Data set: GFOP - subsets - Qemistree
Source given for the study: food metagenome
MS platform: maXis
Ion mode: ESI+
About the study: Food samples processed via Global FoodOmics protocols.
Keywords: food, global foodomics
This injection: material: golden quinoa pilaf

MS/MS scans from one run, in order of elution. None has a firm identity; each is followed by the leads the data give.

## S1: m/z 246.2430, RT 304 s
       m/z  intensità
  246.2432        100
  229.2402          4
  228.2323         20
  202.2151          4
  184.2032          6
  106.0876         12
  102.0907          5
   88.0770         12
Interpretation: Composition C14H32NO2+; not identified further. This scan alone may not settle the call.

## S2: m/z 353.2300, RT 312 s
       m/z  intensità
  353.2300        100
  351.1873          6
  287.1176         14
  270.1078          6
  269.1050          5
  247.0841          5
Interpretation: Ion formula probably C18H34NaO5+. This scan alone may not settle the call.

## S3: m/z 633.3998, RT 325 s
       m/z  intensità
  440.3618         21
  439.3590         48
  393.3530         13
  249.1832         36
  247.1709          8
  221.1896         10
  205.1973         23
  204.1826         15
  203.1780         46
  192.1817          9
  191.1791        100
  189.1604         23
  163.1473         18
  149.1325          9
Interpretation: Composition C36H57O9+; not identified further. This scan alone may not settle the call.

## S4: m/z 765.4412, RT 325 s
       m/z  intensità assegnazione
  441.3691          8
  440.3598         41
  439.3589        100 C30H47O2+
  393.3506          8  C29H45+
  250.1889          8
  249.1846         49 C16H25O2+
  247.1733         14
  205.1967         22
  204.1844         11
  203.1790         72  C15H23+
  201.1650          7
  192.1848         16
  191.1791         88  C14H23+
  189.1640         10  C14H21+
Interpretation: Tentatively CC1(C)CCC2(C(=O)O)CCC3(C)C(=CCC4C5(C)CCC(OC6OC(C(=O)O)C(O)C(O)C6OC6OCC(O)C(O)C6O)C(C)(C)C5CCC43C)C2C1 or a related isomer (C41H64O13, [M+H]+). Class: Prenol lipids. Confidence 0.52.
Possible structures for C41H64O13 [M+H]+ (probability): Momordin Ic, CC1(C)CCC2(C(=O)O)CCC3(C)C(=CCC4C5(C)CCC(OC6OC(C(=O)O)C(O)C(OC7OCC(O)C(O)C7O)C6O)C(C)(C)C5CCC43C)C2C1 0.26; Narcissiflorine, CC1(C)CCC2(C(=O)O)CCC3(C)C(=CCC4C5(C)CCC(OC6OC(C(=O)O)C(OC7OC(CO)C(O)C7O)C(O)C6O)C(C)(C)C5CCC43C)C2C1 0.22; CC1(C)CCC2(C(=O)O)CCC3(C)C(=CCC4C5(C)CCC(OC6OC(C(=O)O)C(O)C(O)C6OC6OCC(O)C(O)C6O)C(C)(C)C5CCC43C)C2C1 0.05; other 0.47

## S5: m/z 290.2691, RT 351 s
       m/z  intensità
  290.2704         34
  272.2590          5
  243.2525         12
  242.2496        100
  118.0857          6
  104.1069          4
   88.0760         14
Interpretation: Composition C16H36NO3+; not identified further. This scan alone may not settle the call.

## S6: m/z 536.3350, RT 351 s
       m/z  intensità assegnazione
  534.3115          5
  520.3337          4
  519.3232         10
  518.3221         24 C26H49NO7P+ loss of H2O
  258.1111          5 C8H21NO6P+
  185.0752          7
  184.0742        100 C5H15NO4P+
  125.0009          4 C2H6O4P+
  104.1079         24 C5H14NO+
Interpretation: C26H51NO8P+; most likely C26H50NO8P as [M+H]+. No structure assigned. Class: Glycerophospholipids. Confidence 0.80.

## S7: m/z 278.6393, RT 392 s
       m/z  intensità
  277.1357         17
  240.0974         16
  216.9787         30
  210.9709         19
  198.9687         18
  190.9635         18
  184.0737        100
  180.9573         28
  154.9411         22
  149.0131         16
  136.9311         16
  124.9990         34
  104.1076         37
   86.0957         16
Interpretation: Unknown.

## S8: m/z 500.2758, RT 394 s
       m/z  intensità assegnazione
  500.2787          6 C23H44NNaO7P+ (precursor)
  307.2837          5
  306.2784         20
  196.0041          6
  195.0024        100 C3H9NaO6P+
  176.9943          6
Interpretation: C23H44NNaO7P+; most likely C23H44NO7P as [M+Na]+. No structure assigned. Class: Glycerophospholipids. Confidence 0.98.
Possible structures for C23H44NO7P [M+Na]+ (probability): GP-NAE 18:2, CCCCCC=CCC=CCCCCCCCC(=O)NCCOP(=O)(O)OCC(O)CO 0.24; other 0.76

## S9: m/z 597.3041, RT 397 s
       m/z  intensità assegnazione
  339.2800          3
  338.2777         25
  337.2739        100 C21H37O3+
  335.0743          4 C9H20O11P+
  263.2370          6 C18H31O+
  261.0371          5 C6H14O9P+
  245.2248          2
  173.0212          4 C3H10O6P+
  155.0101         13 C3H8O5P+
  135.1172          2
  123.1171          2
  109.1007          3
   98.9843          4   H4O4P+
   95.0860          3
Interpretation: Tentatively the lipid LPI 18:2 (C27H49O12P, [M+H]+). Confidence 0.67.

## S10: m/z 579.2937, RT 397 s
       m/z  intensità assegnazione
  338.2772          9
  337.2745         37 C21H37O3+
  317.0641         10 C9H18O10P+
  264.2397          6
  263.2368         28 C18H31O+
  245.2256         11  C18H29+
  156.0138          5
  155.0109        100 C3H8O5P+
  147.1178          7  C11H15+
  133.1005          6  C10H13+
  123.1167          5   C9H15+
  109.1013          5   C8H13+
   98.9844         14   H4O4P+
   95.0867          7
Interpretation: Ion formula probably C27H48O11P+. Class: Glycerophospholipids. Confidence 0.80.

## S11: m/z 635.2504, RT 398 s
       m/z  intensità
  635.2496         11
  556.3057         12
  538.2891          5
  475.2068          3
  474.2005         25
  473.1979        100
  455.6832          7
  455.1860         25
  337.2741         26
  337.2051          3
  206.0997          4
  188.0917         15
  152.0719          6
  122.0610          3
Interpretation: Neutral losses: C6H10O5 to 473.1979, C6H12O6 to 455.1860.

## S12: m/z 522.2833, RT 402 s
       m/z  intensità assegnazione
  350.2704         13 C21H36NO3+
  339.2806          3
  338.2773         23
  337.2743         90 C21H37O3+
  263.2378          9 C18H31O+
  245.2254          3
  185.0765          6
  184.0737        100 C5H15NO4P+
  173.0220         16 C3H10O6P+
  155.0104         11 C3H8O5P+
  106.0498          3
   98.9853          7   H4O4P+
   95.0860          4   C7H11+
   88.0404          8 C3H6NO2+
Interpretation: Tentatively the lipid LPS 18:2 (C24H44NO9P, [M+H]+). Confidence 0.66.

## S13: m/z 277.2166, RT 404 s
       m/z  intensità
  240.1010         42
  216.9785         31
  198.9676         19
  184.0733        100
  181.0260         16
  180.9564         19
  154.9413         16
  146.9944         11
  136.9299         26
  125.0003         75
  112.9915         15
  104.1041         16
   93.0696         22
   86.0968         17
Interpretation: Fragments with one fitting formula: 93.0696 C7H9+, 86.0968 C5H12N+.

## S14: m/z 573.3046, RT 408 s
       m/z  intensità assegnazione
  401.2887          1
  393.2422          2
  335.0761          3
  315.2792          2
  314.2780         22
  313.2745        100 C19H37O3+
  261.0379          3
  239.2379          4
  173.0218          3
  155.0101         14 C3H8O5P+
  109.1009          1
  109.0279          1
   98.9842          3
   95.0877          1
Interpretation: Likely the lipid LPI 16:0 (C25H49O12P, [M+H]+). Confidence 0.90.

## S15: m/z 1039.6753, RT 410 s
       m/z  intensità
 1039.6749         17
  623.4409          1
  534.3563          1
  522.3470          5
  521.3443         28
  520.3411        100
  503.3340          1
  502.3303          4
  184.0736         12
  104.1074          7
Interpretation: Ion formula probably C52H101N2O14P2+. Some main peaks are unassigned, so the spectrum may be mixed.

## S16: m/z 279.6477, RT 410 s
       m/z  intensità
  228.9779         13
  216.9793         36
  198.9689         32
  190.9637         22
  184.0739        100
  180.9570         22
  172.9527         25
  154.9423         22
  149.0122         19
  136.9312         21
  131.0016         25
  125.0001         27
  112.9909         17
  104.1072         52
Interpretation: Unknown.

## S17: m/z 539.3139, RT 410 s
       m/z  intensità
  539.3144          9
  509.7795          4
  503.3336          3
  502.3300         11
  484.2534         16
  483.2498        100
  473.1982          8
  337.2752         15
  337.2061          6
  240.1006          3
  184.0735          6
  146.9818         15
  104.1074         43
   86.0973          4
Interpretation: Neutral losses: C4H8 to 483.2498. Fragments with one fitting formula: 104.1074 C5H14NO+.

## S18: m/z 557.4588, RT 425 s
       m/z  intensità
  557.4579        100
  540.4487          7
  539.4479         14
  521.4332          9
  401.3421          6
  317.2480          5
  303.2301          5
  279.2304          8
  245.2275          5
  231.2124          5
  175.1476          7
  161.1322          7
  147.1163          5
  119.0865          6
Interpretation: Composition C36H61O4+; not identified further. This scan alone may not settle the call.

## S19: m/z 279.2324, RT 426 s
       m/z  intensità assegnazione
  184.0732         20
  149.1332         11  C11H17+
  135.1160         17  C10H15+
  131.0852         19  C10H11+
  123.1181         12
  121.1008         15   C9H13+
  109.1011         39   C8H13+
  107.0861         18   C8H11+
  105.0696         11    C8H9+
   95.0860        100   C7H11+
   93.0705         24    C7H9+
   81.0709         78    C6H9+
   79.0558         16
   67.0555         24
Interpretation: Likely the lipid FA 18:3 (C18H30O2, [M+H]+). Confidence 0.80.

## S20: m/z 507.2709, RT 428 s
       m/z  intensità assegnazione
  507.2709        100 C22H45NaO9P+ (precursor)
  505.3104          6
  489.2628          6
  433.2297          8
  416.2261          5
  415.2214         11 C19H37NaO6P+ loss of C3H8O3
  353.2658          6 C19H38NaO4+
  314.2782         21
  313.2749         79 C19H37O3+
  308.9467          4
  269.0432         11
  195.0033         72 C3H9NaO6P+
  176.9929         38 C3H7NaO5P+
   85.1012          5   C6H13+
Interpretation: Likely the lipid LPG 16:0 (C22H45O9P, [M+Na]+). Confidence 0.90.

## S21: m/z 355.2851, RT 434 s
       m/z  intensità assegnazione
  263.2376         80 C18H31O+ loss of C3H8O3
  245.2270         50  C18H29+
  175.1487         29  C13H19+
  161.1330         30  C12H17+
  149.1320         26  C11H17+
  147.1170         36  C11H15+
  133.1010         44  C10H13+
  123.1166         46   C9H15+
  121.1008         43   C9H13+
  109.1019         72   C8H13+
  107.0858         31   C8H11+
   95.0859        100   C7H11+
   93.0707         26    C7H9+
   81.0704         51    C6H9+
Interpretation: C21H39O4+; most likely C21H38O4 as [M+H]+. No structure assigned. Confidence 0.95.

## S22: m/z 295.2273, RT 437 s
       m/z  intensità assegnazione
  277.2165         22 C18H29O2+ loss of H2O
  179.1429         24 C12H19O+
  163.1115         41 C11H15O+
  161.1325         27  C12H17+
  153.1283         32 C10H17O+
  151.1120        100 C10H15O+
  147.1193         23
  135.1172         20  C10H15+
  109.1020         30   C8H13+
  107.0858         22   C8H11+
  105.0711         23
   93.0709         45    C7H9+
   91.0532         23
   79.0548         21    C6H7+
Interpretation: C18H31O3+; most likely C18H30O3 as [M+H]+. No structure assigned. Confidence 0.80.

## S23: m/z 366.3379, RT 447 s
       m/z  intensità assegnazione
  366.3360         19 C23H44NO2+ (precursor)
  309.2695          3
  308.2681         18
  307.2639        100 C20H35O2+ loss of C3H9N
  149.1324          2
  133.1028          2
  123.1173          2
  121.1017          3
  119.0850          2
  109.0996          3
   96.0887          2
   95.0857          9   C7H11+
   93.0685          2
   81.0713          6
Interpretation: C23H44NO2+; most likely C23H44NO2 as [M]+. No structure assigned. Confidence 0.89.

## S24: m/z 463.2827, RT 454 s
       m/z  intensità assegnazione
  371.2164          8
  354.2169          6
  353.1971         19
  338.2784         24
  337.2750        100 C21H37O3+
  201.0517          9 C5H14O6P+
  183.0424         80 C5H12O5P+
  155.0109         78 C3H8O5P+
  127.0148         40 C2H8O4P+
  121.1007          7   C9H13+
  109.1038          7
   98.9846         23   H4O4P+
   95.0872         20
   81.0716         12
Interpretation: Tentatively CCCCCC=CCC=CCCCCCCCC(=O)OCC(O)COP(=O)(O)OCC or a related isomer (C23H43O7P, [M+H]+). Class: Glycerophospholipids. Confidence 0.52.
Possible structures for C23H43O7P [M+H]+ (probability): CCCCCC=CCC=CCCCCCCCC(=O)OCC(O)COP(=O)(O)OCC 0.41; CCCCCC=CCC=CCCCCCCCC(=O)OC(CO)COP(=O)(O)OCC (in silico) 0.05; other 0.54

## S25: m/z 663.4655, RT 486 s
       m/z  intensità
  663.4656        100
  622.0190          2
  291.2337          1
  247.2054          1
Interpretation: Composition C33H68NaO11+; not identified further. Another ion of the same compound would help confirm this.

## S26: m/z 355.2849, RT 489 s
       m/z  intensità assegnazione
  263.2375        100 C18H31O+ loss of C3H8O3
  245.2271         72  C18H29+
  175.1491         32  C13H19+
  163.1475         28  C12H19+
  161.1333         36  C12H17+
  149.1336         29  C11H17+
  147.1162         39  C11H15+
  133.1020         44  C10H13+
  123.1173         40   C9H15+
  121.1024         34
  119.0860         32   C9H11+
  109.1018         81   C8H13+
   95.0864         97   C7H11+
   81.0710         50    C6H9+
Interpretation: C21H39O4+; most likely C21H38O4 as [M+H]+. No structure assigned. Confidence 0.95.

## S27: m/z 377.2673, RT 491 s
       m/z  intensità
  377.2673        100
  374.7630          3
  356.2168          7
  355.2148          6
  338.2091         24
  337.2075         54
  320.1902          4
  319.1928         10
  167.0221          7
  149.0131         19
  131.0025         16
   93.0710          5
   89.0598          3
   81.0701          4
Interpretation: Composition C21H38NaO4+; not identified further. Another ion of the same compound would help confirm this. Some main peaks are unassigned, so the spectrum may be mixed.

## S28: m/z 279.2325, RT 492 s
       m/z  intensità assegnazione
  279.2311         20 C18H31O2+ (precursor)
  135.1167         13  C10H15+
  133.1038         11
  123.1158         40
  121.1007         19   C9H13+
  109.1013         87   C8H13+
  107.0863         11   C8H11+
  105.0685         11
   96.0903         18
   95.0855         91   C7H11+
   93.0706         16    C7H9+
   81.0705        100    C6H9+
   79.0556         11
   67.0557         39
Interpretation: Likely the lipid FA 18:3 (C18H30O2, [M+H]+). Confidence 0.81.

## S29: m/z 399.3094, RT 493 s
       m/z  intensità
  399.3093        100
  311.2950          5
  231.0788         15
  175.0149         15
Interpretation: Ion formula probably C23H43O5+. Possibly formed in the source.
